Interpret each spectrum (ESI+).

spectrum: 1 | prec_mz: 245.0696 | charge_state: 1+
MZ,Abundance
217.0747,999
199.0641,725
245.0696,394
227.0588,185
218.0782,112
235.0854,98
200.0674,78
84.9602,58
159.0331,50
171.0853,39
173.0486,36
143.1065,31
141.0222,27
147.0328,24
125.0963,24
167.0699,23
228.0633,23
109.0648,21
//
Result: Reads as metal adduct ion. Confidence 0.85. RT 55 s.

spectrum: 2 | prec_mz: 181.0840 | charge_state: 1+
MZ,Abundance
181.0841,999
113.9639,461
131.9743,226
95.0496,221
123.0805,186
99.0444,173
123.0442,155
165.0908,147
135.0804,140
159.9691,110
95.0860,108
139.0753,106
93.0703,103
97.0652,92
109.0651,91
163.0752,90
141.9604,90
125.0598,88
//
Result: Best ion formula, uncertain: C8H14NaO3+. The call may need more than this one scan. RT 68 s.

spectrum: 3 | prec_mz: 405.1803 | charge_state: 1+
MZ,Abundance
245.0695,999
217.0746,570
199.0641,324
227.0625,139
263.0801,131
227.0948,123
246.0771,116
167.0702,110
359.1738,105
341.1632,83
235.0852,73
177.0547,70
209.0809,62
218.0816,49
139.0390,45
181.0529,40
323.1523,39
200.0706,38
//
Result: Ranked ion formulas (unconfirmed): C16H29N4O6S+ (score 0.17, explains 92%). RT 62 s.

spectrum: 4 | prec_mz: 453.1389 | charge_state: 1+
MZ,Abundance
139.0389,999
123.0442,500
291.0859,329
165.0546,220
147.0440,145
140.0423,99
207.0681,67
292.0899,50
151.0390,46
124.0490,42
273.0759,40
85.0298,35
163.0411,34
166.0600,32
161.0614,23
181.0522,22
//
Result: [M+H]+ of C21H24O11; a weak lead is Catechin 7-O-glucopyranoside, OCC1OC(Oc2cc(O)c3c(c2)OC(c2ccc(O)c(O)c2)C(O)C3)C(O)C(O)C1O or something close to it. Class: Flavonoids. Confidence 0.50. RT 53 s.
Structure candidates for C21H24O11 [M+H]+, most likely first: Catechin 7-O-glucopyranoside, OCC1OC(Oc2cc(O)c3c(c2)OC(c2ccc(O)c(O)c2)C(O)C3)C(O)C(O)C1O 0.50 | Catechin-5-O-glucoside, OCC1OC(Oc2cc(O)cc3c2CC(O)C(c2ccc(O)c(O)c2)O3)C(O)C(O)C1O 0.17 | Catechin 4'-O-glucopyranoside, OCC1OC(Oc2ccc(C3Oc4cc(O)cc(O)c4CC3O)cc2O)C(O)C(O)C1O 0.07 | Catechin 3'-glucoside, OCC1OC(Oc2cc(C3Oc4cc(O)cc(O)c4CC3O)ccc2O)C(O)C(O)C1O 0.05 | something else 0.21
Annotated peaks: 291.0859 C15H15O6+ | 273.0759 C15H13O5+ | 165.0546 C9H9O3+ | 151.0390 C8H7O3+ | 147.0440 C9H7O2+ | 139.0389 C7H7O3+ | 123.0442 C7H7O2+

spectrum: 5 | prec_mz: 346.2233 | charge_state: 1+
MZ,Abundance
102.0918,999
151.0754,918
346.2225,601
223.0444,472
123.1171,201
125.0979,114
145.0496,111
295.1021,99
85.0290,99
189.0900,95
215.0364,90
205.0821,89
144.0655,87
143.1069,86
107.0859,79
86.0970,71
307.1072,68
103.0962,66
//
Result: Best ion formula, uncertain: C17H32NO6+. A better scan would help confirm this. Confidence 0.69. RT 58 s.
Structure candidates for C17H31NO6 [M+H]+, most likely first: CC1(C)CC(OC(=O)CCC(=O)OCCO)CC(C)(C)N1CCO (in silico) 0.10 | CC1(C)CC(OCCOC(=O)CCC(=O)O)CC(C)(C)N1CCO (in silico) 0.03 | something else 0.87
Annotated peaks: 346.2225 C17H32NO6+ precursor | 151.0754 C9H11O2+ | 145.0496 C6H9O4+ | 144.0655 C6H10NO3+ | 143.1069 C8H15O2+ | 123.1171 C9H15+ | 107.0859 C8H11+ | 102.0918 C5H12NO+ | 86.0970 C5H12N+ | 85.0290 C4H5O2+

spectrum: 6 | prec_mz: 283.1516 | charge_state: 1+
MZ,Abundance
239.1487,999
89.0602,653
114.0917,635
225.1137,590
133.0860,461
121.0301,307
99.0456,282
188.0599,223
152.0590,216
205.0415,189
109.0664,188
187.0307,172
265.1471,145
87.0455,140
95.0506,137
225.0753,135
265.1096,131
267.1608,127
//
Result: By mass alone: 114.0917 C6H12NO+, 89.0602 C4H9O2+. Commonly read as 89.0602 (polyethylene glycol unit), though other structures fit. RT 64 s.

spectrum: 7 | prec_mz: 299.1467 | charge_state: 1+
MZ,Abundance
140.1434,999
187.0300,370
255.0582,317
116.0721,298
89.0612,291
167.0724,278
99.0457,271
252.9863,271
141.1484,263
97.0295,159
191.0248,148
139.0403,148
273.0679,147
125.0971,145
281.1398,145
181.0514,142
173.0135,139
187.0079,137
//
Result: By mass alone: 140.1434 C9H18N+. RT 52 s.

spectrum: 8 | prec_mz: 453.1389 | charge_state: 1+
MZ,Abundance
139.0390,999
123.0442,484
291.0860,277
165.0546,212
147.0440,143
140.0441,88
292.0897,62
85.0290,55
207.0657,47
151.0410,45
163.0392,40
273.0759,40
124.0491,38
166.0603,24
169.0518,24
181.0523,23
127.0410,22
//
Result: [M+H]+ of C21H24O11; a weak lead is Catechin 7-O-glucopyranoside, OCC1OC(Oc2cc(O)c3c(c2)OC(c2ccc(O)c(O)c2)C(O)C3)C(O)C(O)C1O or something close to it. Class: Flavonoids. Confidence 0.50. RT 64 s.
Structure candidates for C21H24O11 [M+H]+, most likely first: Catechin 7-O-glucopyranoside, OCC1OC(Oc2cc(O)c3c(c2)OC(c2ccc(O)c(O)c2)C(O)C3)C(O)C(O)C1O 0.50 | Catechin-5-O-glucoside, OCC1OC(Oc2cc(O)cc3c2CC(O)C(c2ccc(O)c(O)c2)O3)C(O)C(O)C1O 0.17 | Catechin 4'-O-glucopyranoside, OCC1OC(Oc2ccc(C3Oc4cc(O)cc(O)c4CC3O)cc2O)C(O)C(O)C1O 0.07 | Catechin 3'-glucoside, OCC1OC(Oc2cc(C3Oc4cc(O)cc(O)c4CC3O)ccc2O)C(O)C(O)C1O 0.05 | something else 0.21
Annotated peaks: 291.0860 C15H15O6+ | 207.0657 C11H11O4+ | 165.0546 C9H9O3+ | 147.0440 C9H7O2+ | 139.0390 C7H7O3+ | 123.0442 C7H7O2+ | 85.0290 C4H5O2+

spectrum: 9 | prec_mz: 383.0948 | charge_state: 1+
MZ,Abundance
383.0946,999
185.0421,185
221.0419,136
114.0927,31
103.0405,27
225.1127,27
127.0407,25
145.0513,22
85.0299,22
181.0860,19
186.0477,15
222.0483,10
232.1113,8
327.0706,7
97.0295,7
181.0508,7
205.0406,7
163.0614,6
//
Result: [M+Na]+ of C15H20O10; probably Benzoic acid + 1O, 2MeO, O-Hex, COc1cc(C(=O)OC2OC(CO)C(O)C(O)C2O)cc(OC)c1O or a near isomer. Class: Tannins. Confidence 0.81. RT 65 s.
Structure candidates for C15H20O10 [M+Na]+, most likely first: Benzoic acid + 1O, 2MeO, O-Hex, COc1cc(C(=O)OC2OC(CO)C(O)C(O)C2O)cc(OC)c1O 0.13 | Glucosyringic acid, COc1cc(C(=O)O)cc(OC)c1OC1OC(CO)C(O)C(O)C1O 0.04 | something else 0.83
Annotated peaks: 383.0946 C15H20NaO10+ precursor | 225.1127 C12H17O4+ | 221.0419 C9H10NaO5+ | 185.0421 C6H10NaO5+ | 181.0860 C10H13O3+

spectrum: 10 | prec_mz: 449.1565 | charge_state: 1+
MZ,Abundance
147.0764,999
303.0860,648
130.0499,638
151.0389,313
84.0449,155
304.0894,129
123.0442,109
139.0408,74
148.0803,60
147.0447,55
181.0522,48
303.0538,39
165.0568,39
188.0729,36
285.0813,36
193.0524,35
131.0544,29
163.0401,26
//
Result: Likely formula C21H24N2O9 ([M+H]+, ion C21H25N2O9+). Confidence 0.88. RT 64 s.
Structure candidates for C21H24N2O9 [M+H]+, most likely first: NC(=O)CCC(NCc1c(O)cc(O)c2c1OC(c1ccc(O)c(O)c1)C(O)C2)C(=O)O (in silico) 0.15 | something else 0.85
Annotated peaks: 303.0860 C16H15O6+ | 151.0389 C8H7O3+ | 147.0764 C5H11N2O3+ | 147.0447 C9H7O2+ | 130.0499 C5H8NO3+ | 123.0442 C7H7O2+ | 84.0449 C4H6NO+

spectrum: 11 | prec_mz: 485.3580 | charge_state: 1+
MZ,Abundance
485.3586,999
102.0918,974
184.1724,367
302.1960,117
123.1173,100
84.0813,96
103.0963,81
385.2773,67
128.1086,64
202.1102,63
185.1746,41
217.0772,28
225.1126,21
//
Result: Likely CC1(C)CC(OC(=O)CCC(=O)OC2CC(C)(C)N(CCO)C(C)(C)C2)CC(C)(C)N1CCO (C26H48N2O6, [M+H]+). Class: Piperidines. Confidence 0.71. RT 57 s.
Structure candidates for C26H48N2O6 [M+H]+, most likely first: CC1(C)CC(OC(=O)CCC(=O)OC2CC(C)(C)N(CCO)C(C)(C)C2)CC(C)(C)N1CCO 0.71 | CCON1C(C)(C)CC(OC(=O)CCC(=O)OC2CC(C)(C)N(OCC)C(C)(C)C2)CC1(C)C 0.04 | something else 0.25
Annotated peaks: 485.3586 C26H49N2O6+ precursor | 302.1960 C15H28NO5+ | 123.1173 C9H15+ | 102.0918 C5H12NO+ | 84.0813 C5H10N+ tetrahydropyridinium (piperidine type)

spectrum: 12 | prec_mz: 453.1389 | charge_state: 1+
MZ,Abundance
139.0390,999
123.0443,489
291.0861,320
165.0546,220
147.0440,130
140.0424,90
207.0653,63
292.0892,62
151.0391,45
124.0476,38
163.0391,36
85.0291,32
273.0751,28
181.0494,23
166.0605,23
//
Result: [M+H]+ of C21H24O11; a weak lead is Catechin 7-O-glucopyranoside, OCC1OC(Oc2cc(O)c3c(c2)OC(c2ccc(O)c(O)c2)C(O)C3)C(O)C(O)C1O or something close to it. Class: Flavonoids. Confidence 0.50. RT 58 s.
Structure candidates for C21H24O11 [M+H]+, most likely first: Catechin 7-O-glucopyranoside, OCC1OC(Oc2cc(O)c3c(c2)OC(c2ccc(O)c(O)c2)C(O)C3)C(O)C(O)C1O 0.50 | Catechin-5-O-glucoside, OCC1OC(Oc2cc(O)cc3c2CC(O)C(c2ccc(O)c(O)c2)O3)C(O)C(O)C1O 0.17 | Catechin 4'-O-glucopyranoside, OCC1OC(Oc2ccc(C3Oc4cc(O)cc(O)c4CC3O)cc2O)C(O)C(O)C1O 0.07 | Catechin 3'-glucoside, OCC1OC(Oc2cc(C3Oc4cc(O)cc(O)c4CC3O)ccc2O)C(O)C(O)C1O 0.05 | something else 0.21
Annotated peaks: 291.0861 C15H15O6+ | 207.0653 C11H11O4+ | 165.0546 C9H9O3+ | 151.0391 C8H7O3+ | 147.0440 C9H7O2+ | 139.0390 C7H7O3+ | 123.0443 C7H7O2+

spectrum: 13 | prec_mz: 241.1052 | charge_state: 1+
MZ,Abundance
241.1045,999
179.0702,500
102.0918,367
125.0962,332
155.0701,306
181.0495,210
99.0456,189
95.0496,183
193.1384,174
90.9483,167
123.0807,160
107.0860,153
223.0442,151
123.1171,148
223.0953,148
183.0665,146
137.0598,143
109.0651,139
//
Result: Best ion formula, uncertain: C10H18NaO5+. A better scan would help confirm this. RT 57 s.

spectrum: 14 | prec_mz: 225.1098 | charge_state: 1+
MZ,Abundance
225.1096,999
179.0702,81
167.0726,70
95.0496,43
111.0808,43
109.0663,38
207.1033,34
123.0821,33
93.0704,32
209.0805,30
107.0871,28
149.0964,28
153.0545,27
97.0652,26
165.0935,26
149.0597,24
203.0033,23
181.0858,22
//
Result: Likely formula C10H18O4 ([M+Na]+, ion C10H18NaO4+). RT 53 s.

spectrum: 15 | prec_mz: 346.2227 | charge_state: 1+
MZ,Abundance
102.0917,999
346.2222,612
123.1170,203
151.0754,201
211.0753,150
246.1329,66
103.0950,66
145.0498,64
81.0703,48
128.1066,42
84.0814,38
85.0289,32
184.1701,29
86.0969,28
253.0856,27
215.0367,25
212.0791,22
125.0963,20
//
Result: Best ion formula, uncertain: C17H32NO6+. The call may need more than this one scan. Confidence 0.72. RT 53 s.
Structure candidates for C17H31NO6 [M+H]+, most likely first: CC1(C)CC(O)CC(C)(C)N1CCOC(=O)CCC(=O)OCCO (in silico) 0.10 | COC(=O)CC(OCCN1C(C)(C)CC(O)CC1(C)C)C(=O)OC 0.03 | something else 0.87
Annotated peaks: 346.2222 C17H32NO6+ precursor | 246.1329 C11H20NO5+ | 151.0754 C9H11O2+ | 145.0498 C6H9O4+ | 128.1066 C7H14NO+ | 123.1170 C9H15+ | 102.0917 C5H12NO+ | 81.0703 C6H9+

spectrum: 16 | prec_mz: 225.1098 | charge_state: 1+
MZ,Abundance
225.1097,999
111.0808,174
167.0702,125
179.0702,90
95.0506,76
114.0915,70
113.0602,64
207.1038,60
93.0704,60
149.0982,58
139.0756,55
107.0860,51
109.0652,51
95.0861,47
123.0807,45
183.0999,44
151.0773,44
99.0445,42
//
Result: Best ion formula, uncertain: C10H18NaO4+. A better scan would help confirm this. RT 59 s.

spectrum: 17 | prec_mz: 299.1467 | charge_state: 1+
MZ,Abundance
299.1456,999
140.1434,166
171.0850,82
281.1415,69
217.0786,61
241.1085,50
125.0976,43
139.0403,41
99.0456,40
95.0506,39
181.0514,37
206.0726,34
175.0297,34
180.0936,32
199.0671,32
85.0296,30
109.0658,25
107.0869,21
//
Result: By mass alone: 140.1434 C9H18N+. RT 58 s.

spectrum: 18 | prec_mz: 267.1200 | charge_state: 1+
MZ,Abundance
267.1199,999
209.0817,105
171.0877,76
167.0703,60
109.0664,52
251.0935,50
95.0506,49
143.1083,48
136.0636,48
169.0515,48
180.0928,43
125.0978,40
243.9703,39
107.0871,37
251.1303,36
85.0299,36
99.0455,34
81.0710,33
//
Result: Best ion formula, uncertain: C12H20NaO5+. RT 54 s.

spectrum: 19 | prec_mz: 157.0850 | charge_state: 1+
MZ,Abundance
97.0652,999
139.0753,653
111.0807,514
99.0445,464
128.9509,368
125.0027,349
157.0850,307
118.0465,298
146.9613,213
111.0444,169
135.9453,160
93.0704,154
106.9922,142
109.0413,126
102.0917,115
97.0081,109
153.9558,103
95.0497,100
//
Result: Precursor loses H2O to 139.0753, CH2O2 to 111.0807, C2H6O to 111.0444. By mass alone: 111.0807 C7H11O+, 111.0444 C6H7O2+, 99.0445 C5H7O2+, 97.0652 C6H9O+, 95.0497 C6H7O+, 93.0704 C7H9+. RT 56 s.

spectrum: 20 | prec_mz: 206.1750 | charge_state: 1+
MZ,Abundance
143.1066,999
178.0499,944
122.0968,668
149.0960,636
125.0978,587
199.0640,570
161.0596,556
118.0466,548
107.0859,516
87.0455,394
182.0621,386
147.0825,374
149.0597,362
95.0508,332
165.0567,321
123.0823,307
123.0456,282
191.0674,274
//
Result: Best ion formula, uncertain: C10H24NO3+. Much of the strong signal is not assigned to this ion. RT 55 s.

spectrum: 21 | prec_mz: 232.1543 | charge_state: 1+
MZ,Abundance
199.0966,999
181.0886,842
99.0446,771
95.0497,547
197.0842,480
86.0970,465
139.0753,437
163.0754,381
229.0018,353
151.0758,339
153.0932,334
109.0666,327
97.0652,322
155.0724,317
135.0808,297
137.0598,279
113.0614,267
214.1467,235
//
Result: Best ion formula, uncertain: C11H22NO4+. Much of the strong signal is not assigned to this ion. RT 52 s.

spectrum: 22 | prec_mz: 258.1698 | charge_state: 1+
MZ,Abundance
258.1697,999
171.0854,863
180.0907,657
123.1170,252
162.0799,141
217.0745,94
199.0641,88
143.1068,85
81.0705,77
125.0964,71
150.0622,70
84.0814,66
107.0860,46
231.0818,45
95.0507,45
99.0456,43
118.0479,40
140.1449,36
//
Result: Ion formula C13H24NO4+; adduct and structure open. A better scan would help confirm this. Much of the strong signal is not assigned to this ion. RT 62 s.

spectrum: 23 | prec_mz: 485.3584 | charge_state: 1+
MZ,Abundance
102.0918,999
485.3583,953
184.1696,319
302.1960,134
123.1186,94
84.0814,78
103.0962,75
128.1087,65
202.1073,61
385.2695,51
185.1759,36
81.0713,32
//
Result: Likely CC1(C)CC(OC(=O)CCC(=O)OC2CC(C)(C)N(CCO)C(C)(C)C2)CC(C)(C)N1CCO (C26H48N2O6, [M+H]+). Confidence 0.71. RT 63 s.
Structure candidates for C26H48N2O6 [M+H]+, most likely first: CC1(C)CC(OC(=O)CCC(=O)OC2CC(C)(C)N(CCO)C(C)(C)C2)CC(C)(C)N1CCO 0.71 | CCON1C(C)(C)CC(OC(=O)CCC(=O)OC2CC(C)(C)N(OCC)C(C)(C)C2)CC1(C)C 0.04 | something else 0.25
Annotated peaks: 485.3583 C26H49N2O6+ precursor | 385.2695 C20H37N2O5+ | 302.1960 C15H28NO5+ | 202.1073 C9H16NO4+ | 184.1696 C11H22NO+ | 102.0918 C5H12NO+ | 84.0814 C5H10N+ tetrahydropyridinium (piperidine type)

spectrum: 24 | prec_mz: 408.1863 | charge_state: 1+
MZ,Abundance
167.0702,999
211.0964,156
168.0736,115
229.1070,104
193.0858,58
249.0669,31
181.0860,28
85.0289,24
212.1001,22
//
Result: [M+NH4]+ of C17H26O10; a weak lead is COc1cc(CC(O)CO)cc(OC)c1OC1OC(CO)C(O)C(O)C1O or something close to it. Confidence 0.53. RT 57 s.
Structure candidates for C17H26O10 [M+NH4]+, most likely first: COc1cc(CC(O)CO)cc(OC)c1OC1OC(CO)C(O)C(O)C1O 0.53 | Todatriol glucoside, COc1cc(CC(O)COC2OC(CO)C(O)C(O)C2O)cc(O)c1OC 0.10 | COc1cc(CC(O)COC2OC(CO)C(O)C(O)C2O)cc(OC)c1O 0.06 | something else 0.31
Annotated peaks: 229.1070 C11H17O5+ | 211.0964 C11H15O4+ | 193.0858 C11H13O3+ | 167.0702 C9H11O3+

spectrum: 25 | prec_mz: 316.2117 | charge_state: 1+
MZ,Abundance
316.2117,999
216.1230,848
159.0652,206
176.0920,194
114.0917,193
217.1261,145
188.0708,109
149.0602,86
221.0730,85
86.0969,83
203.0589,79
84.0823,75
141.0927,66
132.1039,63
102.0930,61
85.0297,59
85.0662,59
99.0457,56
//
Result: Best ion formula, uncertain: C16H30NO5+. A better scan would help confirm this. Confidence 0.73. RT 67 s.
Structure candidates for C16H29NO5 [M+H]+, most likely first: COC(=O)CCC(=O)OCCN1C(C)(C)CC(O)CC1(C)C 0.27 | C=C(CC(=O)OC)OOCCN1C(C)(C)CC(O)CC1(C)C 0.11 | something else 0.62
Annotated peaks: 316.2117 C16H30NO5+ precursor | 216.1230 C10H18NO4+ | 176.0920 C7H14NO4+ | 159.0652 C7H11O4+ | 149.0602 C9H9O2+ | 114.0917 C6H12NO+ | 86.0969 C5H12N+

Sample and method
Species named by the depositors: Bike
Instrument: Q Exactive
Study design: The design has no defined comparison groups, and sample sites are only known from plate positions.
Preparation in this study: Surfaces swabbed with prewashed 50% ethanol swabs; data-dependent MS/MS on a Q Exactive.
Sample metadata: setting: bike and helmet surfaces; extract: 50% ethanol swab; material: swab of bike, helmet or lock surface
Project: Wide MS Course Human Habitat Group 1
Accession: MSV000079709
